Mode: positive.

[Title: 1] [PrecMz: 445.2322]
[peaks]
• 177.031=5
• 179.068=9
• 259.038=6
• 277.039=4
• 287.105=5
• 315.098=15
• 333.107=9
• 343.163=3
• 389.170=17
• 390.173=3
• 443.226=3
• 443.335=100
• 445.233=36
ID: Best ion formula, uncertain: C20H39NaO7P+. Some main peaks are unassigned, so the spectrum may be mixed. Retention 639 s.

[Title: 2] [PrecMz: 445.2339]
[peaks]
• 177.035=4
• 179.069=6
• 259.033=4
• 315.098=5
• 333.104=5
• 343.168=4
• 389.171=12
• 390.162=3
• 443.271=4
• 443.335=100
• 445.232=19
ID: Best ion formula, uncertain: C20H39NaO7P+. Some main peaks are unassigned, so the spectrum may be mixed. Retention 600 s.

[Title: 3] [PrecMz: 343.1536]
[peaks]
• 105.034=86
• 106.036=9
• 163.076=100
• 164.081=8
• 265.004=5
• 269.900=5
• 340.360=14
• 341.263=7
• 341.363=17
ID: [M+H]+ of C20H22O5; a weak lead is Di(propylene glycol) dibenzoate, CC(COCC(C)OC(=O)c1ccccc1)OC(=O)c1ccccc1 or something close to it. A better scan would help confirm this. Retention 587 s.
Peak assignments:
- 163.076 = C10H11O2+ (C10H12O3 lost)
- 105.034 = C7H5O+
Ranked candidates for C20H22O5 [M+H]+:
- Di(propylene glycol) dibenzoate, CC(COCC(C)OC(=O)c1ccccc1)OC(=O)c1ccccc1: 0.33
- 3-(3-benzoyloxypropoxy)propyl benzoate, O=C(OCCCOCCCOC(=O)c1ccccc1)c1ccccc1: 0.15
- 2-(2-benzoyloxypropoxy)propyl benzoate, CC(COC(=O)c1ccccc1)OCC(C)OC(=O)c1ccccc1: 0.09
- 3-(2-benzoyloxypropoxy)propyl benzoate, CC(COCCCOC(=O)c1ccccc1)OC(=O)c1ccccc1: 0.04
- none of these: 0.39

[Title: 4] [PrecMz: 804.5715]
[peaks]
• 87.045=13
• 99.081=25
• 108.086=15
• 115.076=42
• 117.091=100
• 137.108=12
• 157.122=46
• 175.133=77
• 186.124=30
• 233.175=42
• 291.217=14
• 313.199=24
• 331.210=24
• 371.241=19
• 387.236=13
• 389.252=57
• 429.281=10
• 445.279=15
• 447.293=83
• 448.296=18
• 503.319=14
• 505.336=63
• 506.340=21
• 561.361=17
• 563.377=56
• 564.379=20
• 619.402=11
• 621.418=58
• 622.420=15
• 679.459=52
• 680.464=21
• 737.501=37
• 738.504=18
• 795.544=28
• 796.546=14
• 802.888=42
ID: By mass alone: 137.108 C8H13N2+, 87.045 C4H7O2+. Formula: undetermined. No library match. Retention 592 s.

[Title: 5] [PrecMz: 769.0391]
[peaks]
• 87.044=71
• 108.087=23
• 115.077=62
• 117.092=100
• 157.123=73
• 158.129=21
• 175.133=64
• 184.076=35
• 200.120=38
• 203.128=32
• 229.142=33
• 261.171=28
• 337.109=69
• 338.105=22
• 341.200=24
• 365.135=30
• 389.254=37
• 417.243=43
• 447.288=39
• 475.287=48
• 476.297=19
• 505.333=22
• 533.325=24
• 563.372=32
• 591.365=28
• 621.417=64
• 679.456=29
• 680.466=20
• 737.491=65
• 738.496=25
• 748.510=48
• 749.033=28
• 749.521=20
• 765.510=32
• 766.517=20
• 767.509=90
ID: Mass differences fit HF to 749.033. By mass alone: 87.044 C4H7O2+. Formula: undetermined. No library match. Retention 588 s.

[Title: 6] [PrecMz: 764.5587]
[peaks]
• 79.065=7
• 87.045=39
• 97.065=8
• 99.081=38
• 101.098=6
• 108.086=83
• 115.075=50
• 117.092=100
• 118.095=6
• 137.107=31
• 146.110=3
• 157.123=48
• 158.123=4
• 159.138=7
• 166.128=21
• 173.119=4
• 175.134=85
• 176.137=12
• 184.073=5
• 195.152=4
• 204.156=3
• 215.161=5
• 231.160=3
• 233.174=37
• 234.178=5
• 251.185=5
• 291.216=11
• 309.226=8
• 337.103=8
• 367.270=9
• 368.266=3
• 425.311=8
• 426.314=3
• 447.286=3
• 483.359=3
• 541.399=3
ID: Best ion formula, uncertain: C44H79NO7P+. A better scan would help confirm this. Retention 582 s.
Peak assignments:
- 233.174 = C12H25O4+
- 184.073 = C5H15NO4P+
- 175.134 = C9H19O3+
- 173.119 = C9H17O3+
- 159.138 = C9H19O2+
- 157.123 = C9H17O2+
- 117.092 = C6H13O2+
- 115.075 = C6H11O2+
- 101.098 = C6H13O+
- 99.081 = C6H11O+
- 97.065 = C6H9O+
- 87.045 = C4H7O2+

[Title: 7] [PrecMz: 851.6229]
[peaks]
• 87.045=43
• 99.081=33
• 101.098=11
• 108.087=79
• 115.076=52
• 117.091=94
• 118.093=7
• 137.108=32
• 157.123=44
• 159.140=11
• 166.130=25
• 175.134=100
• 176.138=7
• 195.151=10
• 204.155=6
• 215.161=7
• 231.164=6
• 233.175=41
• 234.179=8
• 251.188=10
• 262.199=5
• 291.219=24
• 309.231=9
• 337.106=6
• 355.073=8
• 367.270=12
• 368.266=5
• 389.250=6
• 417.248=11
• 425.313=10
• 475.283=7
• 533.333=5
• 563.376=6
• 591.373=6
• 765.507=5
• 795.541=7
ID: By mass alone: 137.108 C8H13N2+, 87.045 C4H7O2+. Formula: undetermined. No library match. Retention 620 s.

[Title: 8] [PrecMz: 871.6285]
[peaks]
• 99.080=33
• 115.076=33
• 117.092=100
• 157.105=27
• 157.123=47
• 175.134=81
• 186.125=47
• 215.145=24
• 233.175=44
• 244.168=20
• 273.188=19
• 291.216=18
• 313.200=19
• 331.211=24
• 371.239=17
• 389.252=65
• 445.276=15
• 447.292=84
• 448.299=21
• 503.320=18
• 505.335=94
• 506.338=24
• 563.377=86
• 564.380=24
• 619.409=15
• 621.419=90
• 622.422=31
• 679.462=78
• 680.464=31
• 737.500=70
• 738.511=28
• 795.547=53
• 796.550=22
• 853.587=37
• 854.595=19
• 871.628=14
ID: Mass differences fit NH3 to 854.595. Formula: undetermined. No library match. Retention 617 s.

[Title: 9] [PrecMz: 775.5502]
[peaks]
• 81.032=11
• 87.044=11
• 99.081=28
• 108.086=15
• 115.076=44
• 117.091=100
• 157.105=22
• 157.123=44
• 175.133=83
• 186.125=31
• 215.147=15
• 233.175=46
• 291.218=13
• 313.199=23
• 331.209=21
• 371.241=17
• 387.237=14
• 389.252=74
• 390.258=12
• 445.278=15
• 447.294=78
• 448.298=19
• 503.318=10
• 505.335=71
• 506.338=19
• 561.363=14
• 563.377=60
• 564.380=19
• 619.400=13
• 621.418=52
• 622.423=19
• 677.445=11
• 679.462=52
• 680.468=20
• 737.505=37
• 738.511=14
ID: By mass alone: 87.044 C4H7O2+. Formula: undetermined. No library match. Retention 580 s.

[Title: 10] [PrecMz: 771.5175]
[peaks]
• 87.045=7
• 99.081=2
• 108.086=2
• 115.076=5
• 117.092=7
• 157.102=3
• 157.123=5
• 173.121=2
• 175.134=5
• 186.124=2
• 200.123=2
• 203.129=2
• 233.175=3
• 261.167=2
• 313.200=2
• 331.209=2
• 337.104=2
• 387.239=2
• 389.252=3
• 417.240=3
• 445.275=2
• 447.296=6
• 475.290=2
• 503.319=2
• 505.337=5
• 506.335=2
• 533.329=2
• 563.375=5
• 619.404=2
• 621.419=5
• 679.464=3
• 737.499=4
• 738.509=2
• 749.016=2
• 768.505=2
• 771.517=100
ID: Best ion formula, uncertain: C42H76O10P+. Retention 586 s.
Peak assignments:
- 771.517 = precursor
- 619.404 = C32H60O9P+ (C10H16O lost)
- 445.275 = C23H42O6P+
- 387.239 = C20H35O7+
- 313.200 = C17H29O5+
- 233.175 = C12H25O4+
- 203.129 = C10H19O4+
- 175.134 = C9H19O3+
- 157.123 = C9H17O2+
- 157.102 = C12H13+
- 117.092 = C6H13O2+
- 115.076 = C6H11O2+
- 99.081 = C6H11O+
- 87.045 = C4H7O2+

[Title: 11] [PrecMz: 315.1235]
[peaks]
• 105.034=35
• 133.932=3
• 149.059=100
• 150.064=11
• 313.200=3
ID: [M+H]+ of C18H18O5; probably Diethylene glycol dibenzoate, O=C(OCCOCCOC(=O)c1ccccc1)c1ccccc1 or a near isomer. Retention 612 s.
Peak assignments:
- 149.059 = C9H9O2+ (C9H10O3 lost)
- 105.034 = C7H5O+
Ranked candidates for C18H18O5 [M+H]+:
- Diethylene glycol dibenzoate, O=C(OCCOCCOC(=O)c1ccccc1)c1ccccc1: 0.42
- none of these: 0.58

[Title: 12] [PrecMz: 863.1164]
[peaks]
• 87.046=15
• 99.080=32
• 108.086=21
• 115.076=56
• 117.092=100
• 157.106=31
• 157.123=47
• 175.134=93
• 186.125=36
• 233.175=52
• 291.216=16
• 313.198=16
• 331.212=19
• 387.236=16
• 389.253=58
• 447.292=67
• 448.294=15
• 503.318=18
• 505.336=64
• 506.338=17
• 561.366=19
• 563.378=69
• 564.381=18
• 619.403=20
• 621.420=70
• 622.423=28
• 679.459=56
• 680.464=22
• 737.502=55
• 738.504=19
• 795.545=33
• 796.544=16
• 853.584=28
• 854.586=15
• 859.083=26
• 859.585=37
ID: By mass alone: 87.046 C4H7O2+. Formula: undetermined. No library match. Retention 617 s.

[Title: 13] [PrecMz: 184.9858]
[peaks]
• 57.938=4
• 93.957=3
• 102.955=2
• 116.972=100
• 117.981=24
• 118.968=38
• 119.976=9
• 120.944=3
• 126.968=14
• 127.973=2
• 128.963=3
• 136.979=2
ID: Reads as inorganic or metal-containing ion. Retention 642 s.

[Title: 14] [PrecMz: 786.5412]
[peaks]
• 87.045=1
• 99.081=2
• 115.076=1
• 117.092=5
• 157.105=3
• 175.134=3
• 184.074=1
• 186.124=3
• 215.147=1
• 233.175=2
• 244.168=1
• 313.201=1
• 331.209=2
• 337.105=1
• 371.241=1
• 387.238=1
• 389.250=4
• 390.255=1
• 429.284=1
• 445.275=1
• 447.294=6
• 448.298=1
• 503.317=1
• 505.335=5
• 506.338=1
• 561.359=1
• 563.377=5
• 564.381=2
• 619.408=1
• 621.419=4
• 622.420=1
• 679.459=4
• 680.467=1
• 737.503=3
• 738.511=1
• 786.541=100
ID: Best ion formula, uncertain: C44H78NNaO7P+. Another ion of the same compound would help confirm this. Retention 581 s.

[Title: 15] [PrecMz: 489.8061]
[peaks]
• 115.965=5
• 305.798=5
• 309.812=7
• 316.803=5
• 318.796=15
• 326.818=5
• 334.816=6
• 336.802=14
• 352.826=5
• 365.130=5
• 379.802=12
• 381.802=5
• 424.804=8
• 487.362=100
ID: Reads as inorganic or metal-containing ion. Retention 638 s.

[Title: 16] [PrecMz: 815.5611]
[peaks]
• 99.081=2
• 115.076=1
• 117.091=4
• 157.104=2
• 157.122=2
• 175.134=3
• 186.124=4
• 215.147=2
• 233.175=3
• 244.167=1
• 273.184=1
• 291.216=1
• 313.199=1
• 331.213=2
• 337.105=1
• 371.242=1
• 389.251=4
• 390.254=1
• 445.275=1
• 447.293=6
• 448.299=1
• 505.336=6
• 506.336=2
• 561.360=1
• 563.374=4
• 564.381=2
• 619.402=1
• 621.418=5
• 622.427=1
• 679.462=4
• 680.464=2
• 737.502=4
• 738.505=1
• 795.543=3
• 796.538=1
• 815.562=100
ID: Best ion formula, uncertain: C46H81NaO8P+. Another ion of the same compound would help confirm this. Retention 590 s.

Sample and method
Source: Homo sapiens
Acquired on: maXis
Preparation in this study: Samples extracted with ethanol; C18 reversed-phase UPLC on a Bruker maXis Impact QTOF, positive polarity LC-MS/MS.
Method: C18 RP-UPLC maXis Impact positive mode
Material: oral cavity swab
Clinical group: healthy late preterm infant
Repository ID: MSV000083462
